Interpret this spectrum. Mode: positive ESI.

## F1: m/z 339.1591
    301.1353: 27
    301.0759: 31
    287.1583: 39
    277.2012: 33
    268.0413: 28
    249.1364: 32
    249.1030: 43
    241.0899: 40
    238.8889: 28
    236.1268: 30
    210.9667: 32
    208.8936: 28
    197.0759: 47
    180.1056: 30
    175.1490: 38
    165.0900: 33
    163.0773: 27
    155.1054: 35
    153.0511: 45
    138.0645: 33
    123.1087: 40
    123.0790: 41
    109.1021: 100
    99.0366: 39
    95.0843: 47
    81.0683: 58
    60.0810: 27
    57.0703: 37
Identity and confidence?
Tentative composition C21H23O4+. Some main peaks are unassigned, so the spectrum may be mixed. It comes off at 1471 s.

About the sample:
Species: Homo sapiens
Instrument: 6520 Quadrupole Time-of-Flight LC/MS
Study design: In vitro metabolism of curcumin by human liver microsomes, analysed by LC-MS to detect curcumin metabolites.
Preparation in this study: Curcumin incubated with human liver microsomes in vitro; analysed by LC-QTOF MS on an Agilent 6520.
Treatment: curcumin
Material: human liver microsomes
Setting: in vitro incubation
Data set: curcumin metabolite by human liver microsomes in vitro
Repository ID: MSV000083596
